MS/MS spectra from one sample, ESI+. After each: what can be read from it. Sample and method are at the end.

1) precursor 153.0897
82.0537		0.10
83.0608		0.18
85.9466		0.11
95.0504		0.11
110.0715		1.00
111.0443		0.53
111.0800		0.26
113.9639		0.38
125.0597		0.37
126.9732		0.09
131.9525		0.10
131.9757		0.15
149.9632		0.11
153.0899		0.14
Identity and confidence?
Neutral losses: C2H4 to 125.0597, C2H2O to 111.0800. By mass alone: 125.0597 C7H9O2+, 111.0443 C6H7O2+, 110.0715 C5H8N3+, 83.0608 C4H7N2+. Possible markers: 110.0715 (histidine immonium). Observed at 0.3 min.

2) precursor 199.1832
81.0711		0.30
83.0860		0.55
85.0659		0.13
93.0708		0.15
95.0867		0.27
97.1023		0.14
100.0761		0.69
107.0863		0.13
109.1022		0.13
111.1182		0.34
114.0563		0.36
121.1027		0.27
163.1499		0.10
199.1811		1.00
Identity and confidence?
No annotation. Observed at 0.3 min.

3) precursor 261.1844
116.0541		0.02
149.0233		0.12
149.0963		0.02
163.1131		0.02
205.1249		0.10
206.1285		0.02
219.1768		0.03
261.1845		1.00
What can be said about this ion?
Ion formula probably C17H25O2+. A better scan would help confirm this. Observed at 0.4 min.

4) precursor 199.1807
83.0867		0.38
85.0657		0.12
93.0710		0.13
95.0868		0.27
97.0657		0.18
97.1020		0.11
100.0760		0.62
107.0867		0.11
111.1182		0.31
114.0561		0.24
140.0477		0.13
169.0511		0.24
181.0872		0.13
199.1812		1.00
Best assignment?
Ion formula probably C11H23N2O+. This ion alone may not settle the call. Observed at 0.4 min.

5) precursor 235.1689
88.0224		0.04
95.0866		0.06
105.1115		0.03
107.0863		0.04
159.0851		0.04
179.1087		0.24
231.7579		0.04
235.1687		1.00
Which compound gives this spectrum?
Ion formula probably C15H23O2+. Observed at 0.4 min.

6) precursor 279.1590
95.0867		0.02
149.0232		1.00 C8H5O3+ (loss of C8H18O)
150.0281		0.12
167.0353		0.05
225.2639		0.02
Best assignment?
C16H23O4+; most likely C16H22O4 as [M+H]+. No structure assigned. Class: Benzene and substituted derivatives. A better scan would help confirm this. Observed at 0.5 min.
Candidates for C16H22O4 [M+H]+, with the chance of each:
  Diisobutyl phthalate, CC(C)COC(=O)c1ccccc1C(=O)OCC(C)C, p=0.27
  Dibutyl phthalate, CCCCOC(=O)c1ccccc1C(=O)OCCCC, p=0.05
  Octyl hydrogen phthalate, CCCCCCCCOC(=O)c1ccccc1C(=O)O, p=0.04
  MEHP, CCCCC(CC)COC(=O)c1ccccc1C(=O)O, p=0.03
  not listed, p=0.61

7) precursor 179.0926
93.0706		0.05
95.0609		0.24 C5H7N2+ (loss of C3H4N2O)
107.0865		0.05
109.1023		0.05
111.0454		0.04
119.0506		0.16
121.1021		0.04
123.0453		0.05
135.0815		0.05
137.0820		1.00 C6H9N4+ (loss of C2H2O)
138.0872		0.05
147.0438		0.25
161.0612		0.06
179.0946		0.12 C8H11N4O+ precursor
Which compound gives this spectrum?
Ion formula probably C8H11N4O+. A better scan would help confirm this. Observed at 0.5 min.

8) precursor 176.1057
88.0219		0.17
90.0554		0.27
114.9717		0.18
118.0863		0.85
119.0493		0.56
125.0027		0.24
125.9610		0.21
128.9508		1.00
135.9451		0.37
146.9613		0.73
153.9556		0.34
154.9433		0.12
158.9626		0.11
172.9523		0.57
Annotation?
Unassigned. Observed at 0.5 min.

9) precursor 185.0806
81.0711		0.08
83.0867		0.10
85.0288		0.16 C4H5O2+ (loss of C5H8O2)
88.0228		0.15
97.1020		0.06 C7H13+ (loss of C2O4)
110.0374		0.04
114.0563		0.11
125.0598		0.35 C7H9O2+ (loss of C2H4O2)
153.0544		1.00 C8H9O3+ (loss of CH4O)
154.0621		0.28 C8H10O3+•
155.0351		0.07
157.0507		0.06
170.0571		0.27 C8H10O4+•
185.0804		0.44 C9H13O4+ precursor
Annotation?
C9H13O4+; most likely C9H12O4 as [M+H]+. No structure assigned. Class: Phenols. A better scan would help confirm this. Observed at 0.5 min.

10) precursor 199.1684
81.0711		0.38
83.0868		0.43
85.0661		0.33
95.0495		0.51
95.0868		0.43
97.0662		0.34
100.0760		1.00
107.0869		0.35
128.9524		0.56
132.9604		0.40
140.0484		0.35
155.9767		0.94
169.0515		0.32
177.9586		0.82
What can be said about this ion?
Ion formula probably C12H23O2+. A better scan would help confirm this. Much of the strong signal is not assigned to this ion. Observed at 0.5 min.

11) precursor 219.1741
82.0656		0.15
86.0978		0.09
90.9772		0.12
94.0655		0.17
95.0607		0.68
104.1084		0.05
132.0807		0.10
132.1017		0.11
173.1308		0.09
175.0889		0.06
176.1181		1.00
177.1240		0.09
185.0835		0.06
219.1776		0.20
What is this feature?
Ion formula probably C15H23O+. A better scan would help confirm this. Much of the strong signal is not assigned to this ion. Observed at 0.5 min.

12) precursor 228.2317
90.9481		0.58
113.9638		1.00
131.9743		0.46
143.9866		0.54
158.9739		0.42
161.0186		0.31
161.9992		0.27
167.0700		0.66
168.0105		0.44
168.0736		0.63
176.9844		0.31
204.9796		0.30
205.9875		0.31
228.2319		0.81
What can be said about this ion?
Ion formula probably C14H30NO+. A better scan would help confirm this. Much of the strong signal is not assigned to this ion. Observed at 0.5 min.

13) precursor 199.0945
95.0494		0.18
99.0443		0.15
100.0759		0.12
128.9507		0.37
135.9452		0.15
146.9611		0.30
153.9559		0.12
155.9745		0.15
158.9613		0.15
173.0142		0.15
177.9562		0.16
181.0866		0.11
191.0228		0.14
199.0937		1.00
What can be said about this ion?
Unassigned. Observed at 0.5 min.

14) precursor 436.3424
90.8955		0.03
120.0822		0.03
140.0679		0.24
149.0232		1.00 C8H5O3+
150.0277		0.09
161.0190		0.03
166.0868		0.03
167.0338		0.18 C8H7O4+
299.2669		0.03
303.6842		0.03
430.5171		0.03
Which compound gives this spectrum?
Ion formula probably C26H46NO4+. Class: Benzene and substituted derivatives. Observed at 0.5 min.

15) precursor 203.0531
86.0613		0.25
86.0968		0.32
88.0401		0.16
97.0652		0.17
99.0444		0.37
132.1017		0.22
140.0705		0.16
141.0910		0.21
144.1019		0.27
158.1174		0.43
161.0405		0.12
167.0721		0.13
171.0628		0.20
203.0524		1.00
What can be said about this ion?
Unassigned. Observed at 0.5 min.

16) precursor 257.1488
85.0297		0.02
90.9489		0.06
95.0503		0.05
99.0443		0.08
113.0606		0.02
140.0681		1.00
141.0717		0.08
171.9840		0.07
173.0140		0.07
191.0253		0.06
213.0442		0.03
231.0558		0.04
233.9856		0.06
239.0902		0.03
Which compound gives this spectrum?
Ion formula probably C12H21N2O4+. A better scan would help confirm this. Much of the strong signal is not assigned to this ion. Observed at 0.5 min.

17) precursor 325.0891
85.0296		0.03
104.1073		0.06
123.0453		0.02
127.0406		0.01
136.0770		0.03
150.0677		0.03
156.0788		0.02
184.0730		0.06 C9H12O4+•
185.0445		0.03 C8H9O5+ (loss of C5H9NaO3)
192.0765		0.52
193.0802		0.12
194.0583		0.02
194.0945		0.04
325.0887		1.00 C13H18NaO8+ precursor
Which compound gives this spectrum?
Ion formula probably C13H18NaO8+. A better scan would help confirm this. Observed at 0.6 min.

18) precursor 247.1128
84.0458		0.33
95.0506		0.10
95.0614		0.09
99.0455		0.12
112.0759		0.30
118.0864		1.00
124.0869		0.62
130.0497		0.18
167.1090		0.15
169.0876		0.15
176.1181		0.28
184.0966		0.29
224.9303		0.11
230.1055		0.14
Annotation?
By mass alone: 130.0497 C5H8NO3+, 118.0864 C5H12NO2+, 112.0759 C6H10NO+. Observed at 0.6 min.

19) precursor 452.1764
85.0290		0.49 C4H5O2+
97.0287		0.39 C5H5O2+
109.0286		0.45 C6H5O2+
115.0390		0.54 C5H7O3+
123.0441		0.43 C7H7O2+
133.0495		0.44 C5H9O4+
139.0387		0.71 C7H7O3+
140.0699		0.18
141.0546		1.00 C7H9O3+
145.0514		0.22
165.0542		0.30 C9H9O3+
271.1178		0.77 C13H19O6+ (loss of C5H11NO6)
272.1214		0.31
291.0908		0.22
Identity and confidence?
Ion formula probably C18H30NO12+. Observed at 0.6 min.

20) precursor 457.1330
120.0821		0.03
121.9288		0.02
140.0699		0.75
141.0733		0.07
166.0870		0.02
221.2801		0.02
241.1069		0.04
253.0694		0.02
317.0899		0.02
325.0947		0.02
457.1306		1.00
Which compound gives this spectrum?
Ion formula probably C18H26NaO12+. This ion alone may not settle the call. Observed at 0.6 min.

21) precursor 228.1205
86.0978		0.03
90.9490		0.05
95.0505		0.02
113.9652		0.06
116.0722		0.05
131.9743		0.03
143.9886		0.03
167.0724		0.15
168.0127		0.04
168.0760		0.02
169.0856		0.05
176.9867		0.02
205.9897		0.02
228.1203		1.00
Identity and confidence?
Ion formula probably C9H19NNaO4+. This ion alone may not settle the call. Observed at 0.6 min.

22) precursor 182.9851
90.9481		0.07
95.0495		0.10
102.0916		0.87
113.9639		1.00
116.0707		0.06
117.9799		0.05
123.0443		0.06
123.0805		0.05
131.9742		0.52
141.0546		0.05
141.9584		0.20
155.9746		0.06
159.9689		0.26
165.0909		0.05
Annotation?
Probably not a sample metabolite as such: iron adduct ion, FeC5H7N2O2+. Observed at 0.6 min.

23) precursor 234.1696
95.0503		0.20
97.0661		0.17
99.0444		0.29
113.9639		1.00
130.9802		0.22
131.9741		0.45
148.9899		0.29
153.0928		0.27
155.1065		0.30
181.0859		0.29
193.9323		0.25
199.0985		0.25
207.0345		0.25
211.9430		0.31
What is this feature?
Ion formula probably C11H24NO4+. A better scan would help confirm this. Much of the strong signal is not assigned to this ion. Observed at 0.6 min.

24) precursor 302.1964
86.0970		0.16 C5H12N+
102.0917		0.53 C5H12NO+
123.0441		0.17 C7H7O2+ (loss of C8H21NO3)
123.1171		0.13 C9H15+ (loss of C6H13NO5)
139.0386		0.13 C7H7O3+ (loss of C8H21NO2)
145.0511		0.10
147.0455		0.09
151.0389		0.52 C8H7O3+ (loss of C7H21NO2)
162.0763		0.15 C6H12NO4+ (loss of C9H16O)
181.0516		0.07
202.1073		0.58 C9H16NO4+ (loss of C6H12O)
203.0526		0.12
226.8963		0.07
302.1956		1.00 C15H28NO5+ precursor
Annotation?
Ion formula probably C15H28NO5+. Observed at 0.6 min.
Candidates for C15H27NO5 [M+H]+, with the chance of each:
  CC1(C)CC(O)CC(C)(C)N1CCOC(=O)CCC(=O)O, p=0.22
  CC1(C)CC(O)CC(C)(C)N1CCOC(=O)CCOC=O, p=0.08
  not listed, p=0.70

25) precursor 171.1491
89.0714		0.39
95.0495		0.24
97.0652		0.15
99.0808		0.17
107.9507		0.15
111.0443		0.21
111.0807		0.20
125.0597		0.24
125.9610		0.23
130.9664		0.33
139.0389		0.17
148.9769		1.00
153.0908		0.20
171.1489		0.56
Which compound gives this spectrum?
Ion formula probably C9H19N2O+. Much of the strong signal is not assigned to this ion. Observed at 0.6 min.

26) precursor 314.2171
89.0602		0.47 C4H9O2+
101.0599		0.50 C5H9O2+
106.0510		0.13
133.0859		0.28 C6H13O3+ (loss of C7H19NO4)
145.0858		0.20 C7H13O3+ (loss of C6H19NO4)
149.0593		0.36 C9H9O2+ (loss of C4H23NO5)
163.0400		0.06
163.0984		0.17 C10H13NO+•
167.0715		0.11
183.1152		0.10
207.1241		0.06
216.1256		0.13
269.1589		1.00 C11H25O7+ (loss of C2H7N)
270.1671		0.17
Best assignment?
Ion formula probably C13H32NO7+. Observed at 0.6 min.

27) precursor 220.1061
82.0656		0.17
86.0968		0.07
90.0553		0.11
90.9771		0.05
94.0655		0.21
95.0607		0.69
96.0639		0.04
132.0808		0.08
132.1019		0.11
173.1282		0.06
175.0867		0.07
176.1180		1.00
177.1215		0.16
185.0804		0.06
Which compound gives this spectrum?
By mass alone: 95.0607 C5H7N2+, 94.0655 C6H8N+, 90.0553 C3H8NO2+, 86.0968 C5H12N+, 82.0656 C5H8N+. Observed at 0.6 min.

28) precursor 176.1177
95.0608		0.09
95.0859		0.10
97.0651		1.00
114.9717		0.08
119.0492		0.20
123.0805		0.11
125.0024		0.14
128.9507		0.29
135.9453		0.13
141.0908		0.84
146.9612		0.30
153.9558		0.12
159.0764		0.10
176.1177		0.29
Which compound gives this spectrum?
Ion formula probably C10H14N3+. A better scan would help confirm this. Much of the strong signal is not assigned to this ion. Observed at 0.6 min.

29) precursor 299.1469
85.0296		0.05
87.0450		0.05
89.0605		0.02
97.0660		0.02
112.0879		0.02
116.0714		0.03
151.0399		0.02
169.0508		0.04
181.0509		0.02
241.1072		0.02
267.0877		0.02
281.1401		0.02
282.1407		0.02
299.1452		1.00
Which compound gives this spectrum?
By mass alone: 116.0714 C5H10NO2+, 89.0605 C4H9O2+. Possible markers: 89.0605 (polyethylene glycol unit). Observed at 0.6 min.

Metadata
Listed for the study as a whole: Homo sapiens, environmental samples
MS platform: Orbitrap (Q-Exactive)
Study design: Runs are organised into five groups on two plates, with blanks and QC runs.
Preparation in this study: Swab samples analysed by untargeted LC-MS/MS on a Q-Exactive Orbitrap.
Material: swab
Accession: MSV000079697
